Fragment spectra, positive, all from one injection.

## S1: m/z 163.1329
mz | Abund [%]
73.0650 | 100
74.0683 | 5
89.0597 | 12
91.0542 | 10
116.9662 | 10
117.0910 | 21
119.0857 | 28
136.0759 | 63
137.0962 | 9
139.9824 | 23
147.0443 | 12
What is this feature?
[M+H]+ of C8H18O3, probably Diethylene glycol diethyl ether, CCOCCOCCOCC. Some main peaks are unassigned, so the spectrum may be mixed. RT 2.4 min.

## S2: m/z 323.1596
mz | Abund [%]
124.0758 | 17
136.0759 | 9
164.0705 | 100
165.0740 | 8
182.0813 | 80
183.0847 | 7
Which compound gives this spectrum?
Ion formula probably C16H23N2O5+. (p = 0.51). RT 2.4 min.
Annotated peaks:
- 124.0758 = C7H10NO+
- 136.0759 = C8H10NO+
- 164.0705 = C9H10NO2+
- 182.0813 = C9H12NO3+

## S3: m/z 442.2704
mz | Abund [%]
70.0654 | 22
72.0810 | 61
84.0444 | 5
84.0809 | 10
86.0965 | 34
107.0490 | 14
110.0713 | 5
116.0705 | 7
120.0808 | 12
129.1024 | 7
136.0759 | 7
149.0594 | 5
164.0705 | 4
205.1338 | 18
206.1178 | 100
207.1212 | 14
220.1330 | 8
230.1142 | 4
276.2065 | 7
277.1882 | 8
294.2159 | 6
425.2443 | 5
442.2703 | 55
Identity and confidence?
Likely formula C25H35N3O4 ([M+H]+, ion C25H36N3O4+). Class: Phenols. (p = 0.85). RT 2.4 min.
Ranked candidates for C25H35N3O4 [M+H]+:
- 9% NCCCCN(CCCNC(=O)CCc1ccc(O)cc1)C(=O)CCc1ccc(O)cc1 (in silico)
- 5% O=C(CCc1ccc(O)cc1)NCCCCNCCCNC(=O)CCc1ccc(O)cc1 (in silico)
- 86% none of these
Annotated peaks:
- 70.0654 = C4H8N+
- 72.0810 = C4H10N+
- 84.0444 = C4H6NO+
- 84.0809 = C5H10N+
- 86.0965 = C5H12N+
- 107.0490 = C7H7O+
- 110.0713 = C5H8N3+
- 116.0705 = C5H10NO2+
- 120.0808 = C8H10N+
- 129.1024 = C6H13N2O+
- 136.0759 = C8H10NO+
- 149.0594 = C9H9O2+
- 164.0705 = C9H10NO2+
- 205.1338 = C12H17N2O+
- 206.1178 = C12H16NO2+
- 220.1330 = C13H18NO2+
- 230.1142 = C9H16N3O4+
- 276.2065 = C16H26N3O+
- 294.2159 = C16H28N3O2+
- 425.2443 = C25H33N2O4+
- 442.2703 = C25H36N3O4+ (precursor)

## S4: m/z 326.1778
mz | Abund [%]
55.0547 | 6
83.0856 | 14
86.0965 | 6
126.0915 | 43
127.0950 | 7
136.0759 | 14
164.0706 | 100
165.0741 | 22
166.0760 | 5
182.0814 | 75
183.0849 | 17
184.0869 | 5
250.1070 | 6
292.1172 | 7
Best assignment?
Candidate ion formulas, none certain: C17H28NO3S+ 0.54. If right, neutral C17H27NO3S, [M+H]+. Under C17H28NO3S+: fragments: 182.0814 C9H12NO3+, 164.0706 C9H10NO2+, 136.0759 C8H10NO+, 126.0915 C7H12NO+, 86.0965 C5H12N+, 83.0856 C6H11+, 55.0547 C4H7+. RT 2.4 min.

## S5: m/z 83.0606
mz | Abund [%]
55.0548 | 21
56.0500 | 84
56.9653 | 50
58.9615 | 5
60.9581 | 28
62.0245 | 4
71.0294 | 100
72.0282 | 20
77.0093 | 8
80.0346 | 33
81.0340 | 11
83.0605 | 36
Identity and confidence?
Ion formula C4H7N2+; adduct and structure open. A better scan would help confirm this. Some main peaks are unassigned, so the spectrum may be mixed. RT 2.5 min.

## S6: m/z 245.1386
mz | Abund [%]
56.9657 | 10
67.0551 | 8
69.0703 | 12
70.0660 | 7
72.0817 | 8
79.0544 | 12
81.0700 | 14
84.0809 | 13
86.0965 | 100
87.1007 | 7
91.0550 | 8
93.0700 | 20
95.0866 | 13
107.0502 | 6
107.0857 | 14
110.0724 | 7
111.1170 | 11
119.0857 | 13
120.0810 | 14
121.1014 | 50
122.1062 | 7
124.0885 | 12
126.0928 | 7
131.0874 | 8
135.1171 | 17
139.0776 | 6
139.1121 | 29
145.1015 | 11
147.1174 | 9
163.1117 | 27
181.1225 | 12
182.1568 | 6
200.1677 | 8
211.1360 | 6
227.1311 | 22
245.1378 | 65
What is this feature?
Neutral losses: CH2O2 + H2O to 181.1225. Fragments with one fitting formula: 135.1171 C10H15+, 120.0810 C8H10N+, 111.1170 C8H15+, 107.0857 C8H11+, 95.0866 C7H11+, 93.0700 C7H9+, 91.0550 C7H7+, 86.0965 C5H12N+, 84.0809 C5H10N+, 81.0700 C6H9+, 79.0544 C6H7+, 72.0817 C4H10N+, 70.0660 C4H8N+, 69.0703 C5H9+, 67.0551 C5H7+. RT 2.5 min.

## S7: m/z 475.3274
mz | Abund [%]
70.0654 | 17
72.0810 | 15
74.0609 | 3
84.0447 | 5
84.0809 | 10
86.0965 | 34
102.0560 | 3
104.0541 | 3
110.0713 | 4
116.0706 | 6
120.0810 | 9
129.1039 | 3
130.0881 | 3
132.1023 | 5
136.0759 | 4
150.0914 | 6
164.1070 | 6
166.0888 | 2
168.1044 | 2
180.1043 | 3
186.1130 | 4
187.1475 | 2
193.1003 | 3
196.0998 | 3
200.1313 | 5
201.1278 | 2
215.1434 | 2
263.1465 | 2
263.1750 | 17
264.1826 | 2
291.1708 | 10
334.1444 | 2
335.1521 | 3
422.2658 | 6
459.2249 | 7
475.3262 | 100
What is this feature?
Likely formula C24H44N4O4 ([M+Na]+, ion C24H44N4NaO4+). Another ion of the same compound would help confirm this. (p = 0.80). RT 2.5 min.
Annotated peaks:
- 70.0654 = C4H8N+
- 72.0810 = C4H10N+
- 74.0609 = C3H8NO+
- 84.0447 = C4H6NO+
- 84.0809 = C5H10N+
- 86.0965 = C5H12N+
- 102.0560 = C4H8NO2+
- 110.0713 = C5H8N3+
- 116.0706 = C5H10NO2+
- 120.0810 = C8H10N+
- 132.1023 = C6H14NO2+
- 136.0759 = C8H10NO+
- 150.0914 = C9H12NO+
- 164.1070 = C10H14NO+
- 186.1130 = C9H16NO3+
- 187.1475 = C14H19+
- 200.1313 = C13H16N2+•
- 201.1278 = C14H17O+
- 215.1434 = C15H19O+
- 263.1465 = C11H20N4NaO2+
- 291.1708 = C16H23N2O3+
- 475.3262 = C24H44N4NaO4+ (precursor)

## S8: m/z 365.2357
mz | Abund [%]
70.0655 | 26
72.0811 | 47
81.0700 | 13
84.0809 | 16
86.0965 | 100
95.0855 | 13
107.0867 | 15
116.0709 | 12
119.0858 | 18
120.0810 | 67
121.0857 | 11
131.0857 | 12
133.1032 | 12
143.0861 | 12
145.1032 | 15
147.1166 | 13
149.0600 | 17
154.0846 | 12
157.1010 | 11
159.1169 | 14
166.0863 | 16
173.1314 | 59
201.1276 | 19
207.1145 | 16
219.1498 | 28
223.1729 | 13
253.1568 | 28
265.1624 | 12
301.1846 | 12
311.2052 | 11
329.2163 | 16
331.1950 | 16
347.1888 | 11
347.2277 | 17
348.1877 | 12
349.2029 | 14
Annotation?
Neutral losses: 2 H2O to 329.2163, 3 H2O to 311.2052. Fragments with one fitting formula: 159.1169 C12H15+, 157.1010 C12H13+, 147.1166 C11H15+, 143.0861 C11H11+, 131.0857 C10H11+, 120.0810 C8H10N+, 119.0858 C9H11+, 116.0709 C5H10NO2+, 107.0867 C8H11+, 95.0855 C7H11+, 86.0965 C5H12N+, 84.0809 C5H10N+, 81.0700 C6H9+, 72.0811 C4H10N+, 70.0655 C4H8N+. Candidate ion formulas, none certain: C21H34ClN2O+ 0.17. RT 2.5 min.

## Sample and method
Species: Mus musculus
Instrument: Q-Exactive
Preparation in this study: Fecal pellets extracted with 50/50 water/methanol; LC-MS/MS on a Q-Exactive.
Run details: treatment: room air control; genotype: LDLR knockout; medium: high-fat diet; cage: 11; dose: 4 weeks; time: collection 2; extract: 50/50 water/methanol; setting: On counter; latitude and longitude as deposited: 32.84 N, 117.26 W; material: feces
Data set: Mouse Fecal Metabolites
Tags: Mouse, Fecal, Feces
